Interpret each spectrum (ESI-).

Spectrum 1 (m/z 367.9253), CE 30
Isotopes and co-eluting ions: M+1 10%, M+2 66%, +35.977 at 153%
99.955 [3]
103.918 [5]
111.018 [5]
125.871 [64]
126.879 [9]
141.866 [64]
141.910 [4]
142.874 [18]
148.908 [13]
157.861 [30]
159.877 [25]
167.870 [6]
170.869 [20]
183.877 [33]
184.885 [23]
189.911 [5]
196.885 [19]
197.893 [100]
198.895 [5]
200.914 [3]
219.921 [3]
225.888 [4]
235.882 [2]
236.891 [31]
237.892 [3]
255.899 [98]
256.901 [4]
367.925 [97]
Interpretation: Reads as inorganic or metal-containing ion. It comes off at 244 s.

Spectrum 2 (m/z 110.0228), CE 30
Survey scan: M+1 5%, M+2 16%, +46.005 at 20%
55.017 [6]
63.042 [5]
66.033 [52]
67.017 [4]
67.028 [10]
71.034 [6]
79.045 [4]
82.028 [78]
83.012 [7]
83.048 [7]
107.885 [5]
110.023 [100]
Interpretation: Neutral losses: CO to 82.028, CO2 to 66.033. It comes off at 244 s.

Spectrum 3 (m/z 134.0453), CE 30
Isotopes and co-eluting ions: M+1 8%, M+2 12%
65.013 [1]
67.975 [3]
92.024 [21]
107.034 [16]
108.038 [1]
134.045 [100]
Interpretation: Neutral losses: HCN to 107.034. It comes off at 246 s.

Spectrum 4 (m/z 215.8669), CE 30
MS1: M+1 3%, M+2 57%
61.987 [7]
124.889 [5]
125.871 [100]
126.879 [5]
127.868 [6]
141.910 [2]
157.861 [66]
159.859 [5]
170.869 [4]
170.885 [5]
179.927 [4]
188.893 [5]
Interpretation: Reads as inorganic or metal-containing ion. It comes off at 247 s.

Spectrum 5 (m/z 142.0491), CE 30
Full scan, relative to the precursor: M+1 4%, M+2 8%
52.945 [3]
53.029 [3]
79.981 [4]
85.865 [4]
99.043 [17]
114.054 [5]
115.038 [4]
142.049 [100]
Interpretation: Neutral losses: HCN to 115.038, CO to 114.054, HNCO to 99.043. It comes off at 250 s.

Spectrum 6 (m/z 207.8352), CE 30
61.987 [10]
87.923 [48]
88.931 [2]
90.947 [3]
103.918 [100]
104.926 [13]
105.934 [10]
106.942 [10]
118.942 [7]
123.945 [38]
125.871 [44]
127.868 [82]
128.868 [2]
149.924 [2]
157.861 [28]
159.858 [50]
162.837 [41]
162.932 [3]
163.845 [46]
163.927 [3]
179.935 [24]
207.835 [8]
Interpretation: Reads as inorganic or metal-containing ion. The spectrum may be mixed. It comes off at 250 s.

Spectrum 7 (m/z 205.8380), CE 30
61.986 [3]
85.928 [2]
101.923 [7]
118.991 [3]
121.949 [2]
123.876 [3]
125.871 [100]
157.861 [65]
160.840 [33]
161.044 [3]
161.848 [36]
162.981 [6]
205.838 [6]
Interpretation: Reads as inorganic or metal-containing ion. It comes off at 245 s.

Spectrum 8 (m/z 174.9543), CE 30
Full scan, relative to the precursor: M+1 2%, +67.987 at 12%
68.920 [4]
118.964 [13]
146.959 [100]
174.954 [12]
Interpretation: Likely calcium adduct ion: CaC3H3O6-. It comes off at 248 s.

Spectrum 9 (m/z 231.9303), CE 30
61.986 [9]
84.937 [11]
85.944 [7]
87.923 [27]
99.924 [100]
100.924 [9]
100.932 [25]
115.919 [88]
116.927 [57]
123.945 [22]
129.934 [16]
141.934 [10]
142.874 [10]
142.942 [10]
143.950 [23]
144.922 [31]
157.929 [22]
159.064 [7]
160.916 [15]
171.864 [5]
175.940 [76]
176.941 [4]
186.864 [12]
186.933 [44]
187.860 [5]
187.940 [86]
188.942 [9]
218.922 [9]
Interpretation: Reads as inorganic or metal-containing ion. It comes off at 248 s.

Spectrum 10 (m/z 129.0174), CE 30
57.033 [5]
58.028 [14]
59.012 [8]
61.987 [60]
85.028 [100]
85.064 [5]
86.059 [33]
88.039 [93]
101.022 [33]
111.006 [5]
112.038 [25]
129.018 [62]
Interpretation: Neutral losses: CO to 101.022, CO2 to 85.028. The spectrum may be mixed. It comes off at 249 s.

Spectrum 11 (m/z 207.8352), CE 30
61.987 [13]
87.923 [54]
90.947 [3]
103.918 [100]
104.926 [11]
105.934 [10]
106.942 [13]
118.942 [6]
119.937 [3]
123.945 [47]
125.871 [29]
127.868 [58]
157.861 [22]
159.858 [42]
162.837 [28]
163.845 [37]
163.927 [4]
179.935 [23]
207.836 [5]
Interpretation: Reads as inorganic or metal-containing ion. The spectrum may be mixed. It comes off at 244 s.

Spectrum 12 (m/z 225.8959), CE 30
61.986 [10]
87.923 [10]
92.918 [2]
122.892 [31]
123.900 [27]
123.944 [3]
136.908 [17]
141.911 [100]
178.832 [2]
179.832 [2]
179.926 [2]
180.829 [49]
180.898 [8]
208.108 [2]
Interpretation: Reads as inorganic or metal-containing ion. It comes off at 248 s.

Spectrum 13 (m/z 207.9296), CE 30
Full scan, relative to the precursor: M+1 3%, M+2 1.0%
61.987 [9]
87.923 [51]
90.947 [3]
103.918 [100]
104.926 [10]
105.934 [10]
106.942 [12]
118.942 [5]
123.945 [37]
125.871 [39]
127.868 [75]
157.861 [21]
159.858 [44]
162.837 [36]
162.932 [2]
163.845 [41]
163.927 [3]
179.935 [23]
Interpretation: Reads as inorganic or metal-containing ion. It comes off at 249 s.

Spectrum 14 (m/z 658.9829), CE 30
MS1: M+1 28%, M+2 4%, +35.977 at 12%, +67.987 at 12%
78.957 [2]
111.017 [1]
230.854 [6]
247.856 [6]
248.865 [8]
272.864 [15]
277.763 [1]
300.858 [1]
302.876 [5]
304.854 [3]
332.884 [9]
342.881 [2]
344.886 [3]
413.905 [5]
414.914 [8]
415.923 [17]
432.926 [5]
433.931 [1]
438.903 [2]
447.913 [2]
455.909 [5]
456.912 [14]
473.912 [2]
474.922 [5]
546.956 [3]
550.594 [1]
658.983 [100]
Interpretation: Reads as inorganic or metal-containing ion. It comes off at 251 s.

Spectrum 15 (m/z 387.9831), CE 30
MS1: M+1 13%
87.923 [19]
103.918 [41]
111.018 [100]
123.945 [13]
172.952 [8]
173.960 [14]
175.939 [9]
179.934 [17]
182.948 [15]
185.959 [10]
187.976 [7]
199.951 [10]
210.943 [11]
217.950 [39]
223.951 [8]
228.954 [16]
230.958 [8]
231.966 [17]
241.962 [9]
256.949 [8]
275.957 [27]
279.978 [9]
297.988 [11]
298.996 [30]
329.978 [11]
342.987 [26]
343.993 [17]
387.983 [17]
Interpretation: Reads as inorganic or metal-containing ion. It comes off at 246 s.

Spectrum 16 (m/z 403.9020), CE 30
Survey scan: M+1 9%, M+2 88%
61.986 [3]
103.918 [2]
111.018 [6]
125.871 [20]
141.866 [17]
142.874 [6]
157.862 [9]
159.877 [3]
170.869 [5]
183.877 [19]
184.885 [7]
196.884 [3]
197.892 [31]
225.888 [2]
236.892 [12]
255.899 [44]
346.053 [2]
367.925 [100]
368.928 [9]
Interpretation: Reads as inorganic or metal-containing ion. It comes off at 248 s.

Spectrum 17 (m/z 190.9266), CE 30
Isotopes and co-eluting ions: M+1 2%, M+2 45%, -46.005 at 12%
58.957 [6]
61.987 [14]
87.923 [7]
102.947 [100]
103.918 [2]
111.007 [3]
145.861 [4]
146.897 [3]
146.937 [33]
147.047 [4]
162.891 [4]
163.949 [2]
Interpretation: Reads as inorganic or metal-containing ion. It comes off at 245 s.

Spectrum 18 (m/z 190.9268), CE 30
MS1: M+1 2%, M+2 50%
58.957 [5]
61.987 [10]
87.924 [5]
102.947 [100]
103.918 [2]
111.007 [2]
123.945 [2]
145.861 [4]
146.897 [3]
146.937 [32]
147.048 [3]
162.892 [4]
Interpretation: Reads as inorganic or metal-containing ion. It comes off at 251 s.

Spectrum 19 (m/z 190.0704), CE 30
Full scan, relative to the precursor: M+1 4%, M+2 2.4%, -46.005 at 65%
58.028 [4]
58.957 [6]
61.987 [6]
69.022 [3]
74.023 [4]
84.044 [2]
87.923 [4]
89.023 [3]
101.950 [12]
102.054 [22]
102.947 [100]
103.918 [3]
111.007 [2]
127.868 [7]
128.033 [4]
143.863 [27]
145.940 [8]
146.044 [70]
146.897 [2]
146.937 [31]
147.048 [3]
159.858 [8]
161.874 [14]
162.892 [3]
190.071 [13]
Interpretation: Tentative composition C7H12NO5-. Some main peaks are unassigned, so the spectrum may be mixed. It comes off at 247 s.

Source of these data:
Organism: Homo sapiens
Preparation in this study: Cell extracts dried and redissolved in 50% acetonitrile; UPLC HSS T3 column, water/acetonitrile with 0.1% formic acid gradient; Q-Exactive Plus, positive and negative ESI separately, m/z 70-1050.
Genotype: wild type (negative control shRNA)
Method: negative mode, HSS T3 reversed phase
Treatment: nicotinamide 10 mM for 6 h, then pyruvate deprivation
Strain: RKO
Time: 72 h pyruvate deprivation
Material: colorectal cancer cells
Project: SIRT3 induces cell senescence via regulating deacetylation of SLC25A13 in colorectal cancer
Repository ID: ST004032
